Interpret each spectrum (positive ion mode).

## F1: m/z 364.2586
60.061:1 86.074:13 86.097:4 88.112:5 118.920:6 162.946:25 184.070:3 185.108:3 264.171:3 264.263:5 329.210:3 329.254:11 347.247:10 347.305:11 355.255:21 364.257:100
Fragments with one fitting formula: 88.112 C5H14N+, 86.097 C5H12N+. It comes off at 5.5 min.

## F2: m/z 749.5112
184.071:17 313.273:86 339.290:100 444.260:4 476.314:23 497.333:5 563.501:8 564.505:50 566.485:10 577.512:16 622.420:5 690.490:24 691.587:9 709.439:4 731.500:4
Formula candidates: C45H69N2O7+ 0.13. It comes off at 5.6 min.

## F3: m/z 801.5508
219.174:100[C15H23O+] 784.527:24[C48H70N3O6+ (NH3 lost)] 801.552:87[precursor]
[M+NH4]+ of C48H69N3O6; best candidate, uncertain: Irganox 3114, CC(C)(C)c1cc(Cn2c(=O)n(Cc3cc(C(C)(C)C)c(O)c(C(C)(C)C)c3)c(=O)n(Cc3cc(C(C)(C)C)c(O)c(C(C)(C)C)c3)c2=O)cc(C(C)(C)C)c1O. Class: Benzene and substituted derivatives. Estimated probability 0.66. It comes off at 5.7 min.
Ranked candidates for C48H69N3O6 [M+NH4]+: Irganox 3114, CC(C)(C)c1cc(Cn2c(=O)n(Cc3cc(C(C)(C)C)c(O)c(C(C)(C)C)c3)c(=O)n(Cc3cc(C(C)(C)C)c(O)c(C(C)(C)C)c3)c2=O)cc(C(C)(C)C)c1O (0.66); something else (0.34)

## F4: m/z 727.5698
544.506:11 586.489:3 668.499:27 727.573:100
Neutral losses: C3H9N to 668.499. Formula candidates: C39H81N2NaO6P+ 0.12. It comes off at 6.1 min.

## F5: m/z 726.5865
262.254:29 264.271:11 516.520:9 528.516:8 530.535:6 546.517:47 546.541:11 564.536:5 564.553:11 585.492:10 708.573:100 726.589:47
Ion formula C42H80NO8+; adduct and structure open. It comes off at 6.3 min.

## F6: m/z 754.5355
339.291:10[C21H39O3+] 613.519:100[C40H69O4+] 754.539:53[precursor]
Best ion formula, uncertain: C42H77NO8P+. Estimated probability 0.82. It comes off at 6.6 min.

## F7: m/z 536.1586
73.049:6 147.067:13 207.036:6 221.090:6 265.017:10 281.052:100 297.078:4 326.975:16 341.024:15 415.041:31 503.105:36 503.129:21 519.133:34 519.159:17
Reads as siloxane background ion. Estimated probability 0.95. It comes off at 6.9 min.

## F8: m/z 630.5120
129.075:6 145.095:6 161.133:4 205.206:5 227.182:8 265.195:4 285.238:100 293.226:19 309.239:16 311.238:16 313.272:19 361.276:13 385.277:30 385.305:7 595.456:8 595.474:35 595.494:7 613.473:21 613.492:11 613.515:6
Ion formula C39H68NO5+; adduct and structure open. This scan alone may not settle the call. It comes off at 6.9 min.

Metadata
Sample origin: Homo sapiens
Sample metadata: dose: 200 µM oleate for 24 h; medium: delipidated serum DMEM; material: HuH-7_Lok liver cell line cells; genotype: TM6SF2 knockdown (shRNA); strain: HuH-7_Lok; treatment: BSA-oleate
Title: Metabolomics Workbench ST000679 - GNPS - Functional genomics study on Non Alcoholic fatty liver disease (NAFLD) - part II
